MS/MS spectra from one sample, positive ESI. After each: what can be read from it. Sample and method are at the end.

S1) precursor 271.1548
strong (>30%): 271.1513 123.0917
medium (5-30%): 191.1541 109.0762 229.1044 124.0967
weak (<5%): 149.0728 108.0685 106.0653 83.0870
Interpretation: Candidate ion formulas, none certain: C15H19N4O+, score 0.68. The first would be C15H18N4O as [M+H]+. Under C15H19N4O+: main product ions: 123.0917 C7H11N2+, 109.0762 C6H9N2+, 106.0653 C7H8N+. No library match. Retention 2.8 min.

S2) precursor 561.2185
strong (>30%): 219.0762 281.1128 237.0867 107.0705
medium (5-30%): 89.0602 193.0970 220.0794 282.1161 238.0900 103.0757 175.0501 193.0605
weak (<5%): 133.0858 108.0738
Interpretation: Possibly a dimer of the ion at 281.1128. Small ions: 107.0705 C4H11O3+, 89.0602 C4H9O2+. Often a marker: 89.0602 (polyethylene glycol unit); isomers are possible. No formula scored well. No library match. Retention 2.8 min.

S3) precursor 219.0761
strong (>30%): 219.0762 [precursor] 175.0501 [C9H7N2O2+ (loss of C2H4O)] 147.0552 [C8H7N2O+ (loss of C3H4O2)]
medium (5-30%): 156.0736 174.0841
weak (<5%): 132.0443 [C8H6NO+ (loss of C3H5NO2)] 176.0537 148.0586 112.0476 120.0446 [C7H6NO+ (loss of C4H5NO2)] 111.0444 [C6H7O2+] 155.0699 150.0550 [C8H8NO2+ (loss of C3H3NO)] 157.0753
Interpretation: Ion C11H11N2O3+, likely [M+H]+ of C11H10N2O3; structure open. Retention 2.8 min.

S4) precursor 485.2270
strong (>30%): 485.2266 [precursor]
medium (5-30%): 363.1423 [C18H20N4NaO3+] 319.1161 [C16H16N4NaO2+]
weak (<5%): 293.1368 364.1450 337.1626 [C17H22N4NaO2+] 320.1191 189.0997 294.1407 338.1664
Interpretation: Ion C25H30N6NaO3+, likely [M+Na]+ of C25H30N6O3; structure open. Retention 2.8 min.

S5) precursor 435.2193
strong (>30%): 435.2193 [precursor]
medium (5-30%): 337.1266
weak (<5%): 155.0701 293.1366 [C16H21O5+] 389.2142 [C17H34NaO8+ (loss of CH2O2)] 156.0759 363.1412 173.0806 [C8H13O4+] 111.0455 [C6H7O2+] 337.0888
Interpretation: Ion C18H36NaO10+, likely [M+Na]+ of C18H36O10; structure open. Another ion of the same compound would help confirm this. Retention 2.8 min.

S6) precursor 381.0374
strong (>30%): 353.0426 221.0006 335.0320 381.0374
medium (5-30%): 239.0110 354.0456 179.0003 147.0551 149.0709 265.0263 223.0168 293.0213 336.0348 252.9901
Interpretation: Likely metal adduct ion. Retention 2.8 min.

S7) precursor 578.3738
strong (>30%): 103.0756 [C5H11O2+] 89.0601 [C4H9O2+] 133.0859 147.1014 [C7H15O3+]
medium (5-30%): 177.1119 [C8H17O4+] 300.0862 87.0445 [C4H7O2+] 561.3474 [C25H53O13+ (loss of NH3)] 104.0789 193.0967 117.0911 [C6H13O2+]
weak (<5%): 134.0892 578.3740 [precursor] 90.0634
Interpretation: Likely COCCOCCOCCOCCOCCOCCOCCOCCOCCOCCOCCOCCO (C25H52O13, [M+NH4]+). Likely class: Organooxygen compounds. Retention 2.8 min.
Structure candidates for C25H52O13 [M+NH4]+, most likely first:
- 70% COCCOCCOCCOCCOCCOCCOCCOCCOCCOCCOCCOCCO
- 30% other

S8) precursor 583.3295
strong (>30%): 583.3292 [precursor]
medium (5-30%): 303.0945 [C9H19O11+]
weak (<5%): 304.0978
Interpretation: [M+Na]+ of C25H52O13; best candidate, uncertain: COCCOCCOCCOCCOCCOCCOCCOCCOCCOCCOCCOCCO. Likely class: Organooxygen compounds. Another ion of the same compound would help confirm this. Retention 2.8 min.

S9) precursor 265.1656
strong (>30%): 103.0757 [C5H11O2+]
medium (5-30%): 87.0445 [C4H7O2+] 265.1655 [precursor] 129.0910 [C7H13O2+] 147.1014 89.0602 100.0761 [C5H10NO+] 248.1391 [C13H18N3O2+ (loss of NH3)] 85.0653 [C5H9O+] 133.0859 249.1696 75.1003
weak (<5%): 173.1171 104.0791
Interpretation: Tentative composition C13H21N4O2+. This scan alone may not settle the call. Retention 2.8 min.

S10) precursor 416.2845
strong (>30%): 103.0757 [C5H11O2+] 147.1014 [C7H15O3+]
medium (5-30%): 123.0933 89.0602 [C4H9O2+] 416.2846 [precursor] 315.1446 133.0859 149.0709 167.0814 297.1351 104.0802 370.2232 316.1480
weak (<5%): 148.1049
Interpretation: Tentatively COCCOCCOCCOCCOCCOCCOCCOCCOC or a related isomer (C18H38O9, [M+NH4]+). Retention 2.9 min.
Structure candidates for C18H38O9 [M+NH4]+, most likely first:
- 36% COCCOCCOCCOCCOCCOCCOCCOCCOC
- 64% other

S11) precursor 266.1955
strong (>30%): 103.0756 [C5H11O2+]
medium (5-30%): 87.0445 [C4H7O2+] 193.0969 147.1014 [C7H15O3+] 129.0910 [C7H13O2+] 89.0601 [C4H9O2+] 85.0653 [C5H9O+] 133.0858 104.0789 249.1688 [C12H25O5+ (loss of NH3)]
weak (<5%): 229.0380 75.1003 203.0225 173.1170
Interpretation: Tentative composition C12H28NO5+. Retention 2.9 min.
Structure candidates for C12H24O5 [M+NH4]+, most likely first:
- 28% 3-[2-[2-[2-(2-methoxyethoxy)ethoxy]ethoxy]ethoxy]prop-1-ene, C=CCOCCOCCOCCOCCOC
- 72% other

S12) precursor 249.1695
strong (>30%): 103.0757 [C5H11O2+] 87.0445 [C4H7O2+]
medium (5-30%): 89.0602 [C4H9O2+] 175.0501 85.0653 [C5H9O+] 193.0604 129.0910 [C7H13O2+] 149.0709 133.0856 104.0789 147.1014 [C7H15O3+] 167.0812
weak (<5%): 100.1124 123.0920
Interpretation: Ion C12H25O5+, likely [M+H]+ of C12H24O5; structure open. Retention 2.9 min.

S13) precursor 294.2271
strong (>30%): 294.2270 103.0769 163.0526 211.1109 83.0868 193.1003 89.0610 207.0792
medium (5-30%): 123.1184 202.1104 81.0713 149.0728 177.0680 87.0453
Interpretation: Tentative composition C14H32NO5+. This scan alone may not settle the call. Retention 2.9 min.

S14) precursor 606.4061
strong (>30%): 103.0757 [C5H11O2+] 89.0611 [C4H9O2+] 133.0860 606.4038 [precursor] 147.1035
medium (5-30%): 177.1146 87.0456 [C4H7O2+] 561.3595 287.1525
weak (<5%): 90.0640 104.0797 134.0905 131.0717 117.0922
Interpretation: Tentative composition C27H60NO13+. Likely class: Organooxygen compounds. Retention 2.9 min.

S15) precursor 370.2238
strong (>30%): 123.0917 [C7H11N2+] 297.1342 [C16H17N4O2+ (loss of C4H11N)] 100.0760 [C5H10NO+] 149.0709 [C8H9N2O+] 89.0601
medium (5-30%): 248.1390 [C13H18N3O2+] 298.1373 133.0859 370.2240 [precursor] 222.1634 124.0968 103.0757 [C5H11O2+] 151.0362 249.1442
Interpretation: Ion C20H28N5O2+, likely [M+H]+ of C20H27N5O2; structure open. Retention 2.9 min.

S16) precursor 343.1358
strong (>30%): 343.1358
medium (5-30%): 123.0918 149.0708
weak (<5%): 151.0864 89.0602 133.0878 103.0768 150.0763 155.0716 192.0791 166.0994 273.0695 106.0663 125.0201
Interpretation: Small ions: 123.0918 C7H11N2+, 106.0663 C7H8N+, 103.0768 C5H11O2+, 89.0602 C4H9O2+. Often a marker: 89.0602 (polyethylene glycol unit); isomers are possible. No formula scored well. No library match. Retention 2.9 min.

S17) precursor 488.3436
strong (>30%): 103.0757 [C5H11O2+] 193.0970 89.0611 [C4H9O2+] 147.1015 [C7H15O3+] 133.0859 488.3430 [precursor]
medium (5-30%): 341.2164 [C15H33O8+] 149.0710 177.1120 [C8H17O4+] 87.0446 [C4H7O2+]
weak (<5%): 473.3038 101.0612 [C5H9O2+] 104.0804 194.1027
Interpretation: Ion C22H50NO10+, likely [M+NH4]+ of C22H46O10; structure open. Likely class: Organooxygen compounds. This scan alone may not settle the call. Retention 2.9 min.
Structure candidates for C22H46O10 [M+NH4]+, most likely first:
- 44% CCCOCCOCCOCCOCCOCCOCCOCCOCCOCCOC
- 12% COCCOCCOCCOCCOCCOCCOCCOCCOCCOC(C)C
- 44% other

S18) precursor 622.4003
strong (>30%): 103.0757 [C5H11O2+] 89.0602 [C4H9O2+] 133.0859 147.1014 [C7H15O3+]
medium (5-30%): 177.1119 [C8H17O4+] 87.0445 [C4H7O2+] 117.0911 [C6H13O2+] 104.0790 605.3735 [C27H57O14+ (loss of NH3)] 134.0892
weak (<5%): 622.4006 [precursor] 90.0634 131.0703 [C6H11O3+] 221.1378
Interpretation: [M+NH4]+ of C27H56O14; best candidate, uncertain: COCCOCCOCCOCCOCCOCCOCCOCCOCCOCCOCCOCCOCCO. Likely class: Organooxygen compounds. Retention 2.9 min.
Structure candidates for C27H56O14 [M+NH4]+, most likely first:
- 65% COCCOCCOCCOCCOCCOCCOCCOCCOCCOCCOCCOCCOCCO
- 35% other

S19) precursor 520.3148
strong (>30%): 103.0757 [C5H11O2+] 147.0470 [C6H11O2S+]
medium (5-30%): 147.1014 [C7H15O3+] 191.0732 [C8H15O3S+] 95.0163 [C2H7O2S+] 235.0993 [C10H19O4S+] 89.0602 [C4H9O2+] 165.0580 [C6H13O3S+] 133.0859 104.0790
weak (<5%): 135.0471 [C5H11O2S+] 121.0317 [C4H9O2S+] 179.0727 [C7H15O3S+] 485.2781
Interpretation: Tentative composition C22H50NO10S+. Retention 2.9 min.

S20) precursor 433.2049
strong (>30%): 155.0701
medium (5-30%): 173.0807 [C8H13O4+] 217.1067 [C10H17O5+] 111.0443 [C6H7O2+] 156.0735 389.1800 [C18H29O9+ (loss of C2H4O)] 83.0497 [C5H7O+]
weak (<5%): 129.0547 [C6H9O3+] 127.0753 174.0840 218.1102 345.1537 199.0960 390.1836
Interpretation: [M+H]+ of C20H32O10; best candidate, uncertain: 1,4,7,14,17,20-hexaoxacyclohexacosane-8,13,21,26-tetrone, O=C1CCCCC(=O)OCCOCCOC(=O)CCCCC(=O)OCCOCCO1. Likely class: Carboxylic acids and derivatives. Retention 2.9 min.
Structure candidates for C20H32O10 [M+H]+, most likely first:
- 67% 1,4,7,14,17,20-hexaoxacyclohexacosane-8,13,21,26-tetrone, O=C1CCCCC(=O)OCCOCCOC(=O)CCCCC(=O)OCCOCCO1
- 33% other

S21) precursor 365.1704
strong (>30%): 155.0701 259.1073 [C14H15N2O3+] 365.1700 [precursor] 213.1019 [C13H13N2O+]
medium (5-30%): 193.0969 [C10H13N2O2+] 111.0442 [C6H7O2+] 175.0500 [C9H7N2O2+] 149.0708 [C8H9N2O+] 215.1177 [C13H15N2O+] 231.1123 [C13H15N2O2+] 241.0967 173.0808 [C8H13O4+] 260.1106 83.0496 [C5H7O+]
Interpretation: Ion C18H25N2O6+, likely [M+H]+ of C18H24N2O6; structure open. Retention 3.0 min.

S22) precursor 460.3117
strong (>30%): 103.0757 [C5H11O2+] 147.1015 [C7H15O3+]
medium (5-30%): 123.0918 89.0602 [C4H9O2+] 133.0860 460.3120 [precursor] 149.0729
weak (<5%): 177.1125 [C8H17O4+] 104.0802 271.1593 148.1071 193.0996 191.1306 101.0611
Interpretation: [M+NH4]+ of C20H42O10; best candidate, uncertain: COCCOCCOCCOCCOCCOCCOCCOCCOCCOC. Likely class: Organooxygen compounds. Retention 3.0 min.
Structure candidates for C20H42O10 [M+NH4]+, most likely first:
- 66% COCCOCCOCCOCCOCCOCCOCCOCCOCCOC
- 34% other

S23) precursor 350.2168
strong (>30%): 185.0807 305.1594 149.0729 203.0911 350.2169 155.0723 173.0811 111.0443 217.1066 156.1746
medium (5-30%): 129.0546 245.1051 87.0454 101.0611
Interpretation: Neutral losses: C2H7N to 305.1594. Small ions: 156.1746 C10H22N+, 101.0611 C5H9O2+, 87.0454 C4H7O2+. No formula scored well. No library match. Retention 3.0 min.

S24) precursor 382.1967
strong (>30%): 365.1702 [C18H25N2O6+ (loss of NH3)] 155.0701 259.1074
medium (5-30%): 366.1735 213.1019 193.0970 [C10H13N2O2+] 149.0708 [C8H9N2O+] 260.1106 111.0443 [C6H7O2+] 215.1177 [C13H15N2O+] 175.0500 [C9H7N2O2+] 321.1440 [C16H21N2O5+ (loss of C2H7NO)] 347.1595 [C18H23N2O5+ (loss of H2O + NH3)] 241.1009
Interpretation: Tentative composition C18H28N3O6+. This scan alone may not settle the call. Retention 3.0 min.

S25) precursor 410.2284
strong (>30%): 365.1703 [C18H25N2O6+ (loss of C2H7N)] 259.1075 155.0702
medium (5-30%): 366.1734 213.1054 173.0809 [C8H13O4+] 149.0710 [C8H9N2O+] 193.0976 [C10H13N2O2+] 89.0602 [C4H9O2+] 111.0456 [C6H7O2+] 347.1590 [C18H23N2O5+ (loss of C2H9NO)] 175.0504 [C9H7N2O2+] 260.1111 217.1103
Interpretation: Tentative composition C20H32N3O6+. Retention 3.0 min.

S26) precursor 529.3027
strong (>30%): 103.0757 [C5H11O2+]
medium (5-30%): 147.1016 [C7H15O3+] 147.0471 95.0173 89.0610 101.0611 [C5H9O2+] 87.0453 [C4H7O2+] 133.0874 191.0748
weak (<5%): 104.0799 123.0929 117.0920 121.0326 165.0590
Interpretation: Tentative composition C28H41N4O6+. This spectrum alone may not be enough to confirm it. Retention 3.0 min.

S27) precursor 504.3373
strong (>30%): 103.0756 [C5H11O2+] 147.1014 [C7H15O3+]
medium (5-30%): 504.3373 [precursor] 104.0789 89.0601 [C4H9O2+] 133.0859
weak (<5%): 148.1047 191.1275 117.0911 487.3110
Interpretation: [M+NH4]+ of C22H46O11; best candidate, uncertain: COCCOCCOCCOCCOCCOCCOCCOCCOCCOCCOC. Likely class: Organooxygen compounds. Retention 3.0 min.
Structure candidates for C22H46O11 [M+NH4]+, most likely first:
- 61% COCCOCCOCCOCCOCCOCCOCCOCCOCCOCCOC
- 39% other

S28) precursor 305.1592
strong (>30%): 155.0701 173.0807 [C8H13O4+]
medium (5-30%): 217.1067 [C10H17O5+ (loss of C4H8O2)] 111.0442 [C6H7O2+] 305.1589 [precursor] 156.0734 83.0496 [C5H7O+] 129.0546 [C6H9O3+] 127.0754 [C7H11O2+] 89.0601 [C4H9O2+] 261.1328 [C12H21O6+ (loss of C2H4O)]
weak (<5%): 174.0840 101.0600 [C5H9O2+] 113.0599
Interpretation: Ion C14H25O7+, likely [M+H]+ of C14H24O7; structure open. Retention 3.0 min.
Structure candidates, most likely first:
- 37% 1,4,7,10,13-pentaoxacyclononadecane-14,19-dione, O=C1CCCCC(=O)OCCOCCOCCOCCO1 as [M+H]+
- 8% bis[2-(2-hydroxyethoxy)ethyl] hexanedioate, O=C(CCCCC(=O)OCCOCCO)OCCOCCO as [M+H-H2O]+
- 55% other

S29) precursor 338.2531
strong (>30%): 338.2532 [precursor] 103.0757 [C5H11O2+]
medium (5-30%): 147.1016 [C7H15O3+] 87.0445 [C4H7O2+] 129.0912 [C7H13O2+] 89.0611 [C4H9O2+] 133.0861 85.0662 [C5H9O+]
weak (<5%): 155.0720 293.2009 173.1196 149.0729 217.1109 305.1628
Interpretation: Tentative composition C16H36NO6+. Retention 3.0 min.
Structure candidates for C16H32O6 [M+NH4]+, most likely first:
- 13% C=CCOCCOCCOCCOCCOCCOC(C)C
- 9% C=CCOCCOCCOCCOCCOCCOCCC (in silico)
- 78% other

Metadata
Organism or sample type: Homo sapiens
Mass spectrometer: Q Exactive
Preparation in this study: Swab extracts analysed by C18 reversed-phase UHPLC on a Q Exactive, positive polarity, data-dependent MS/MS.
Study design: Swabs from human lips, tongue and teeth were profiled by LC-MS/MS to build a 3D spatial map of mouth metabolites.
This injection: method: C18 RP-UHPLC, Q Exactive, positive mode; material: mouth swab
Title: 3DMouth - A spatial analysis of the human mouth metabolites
Keywords: Human, Swab, Mouth, Teeth
Accession: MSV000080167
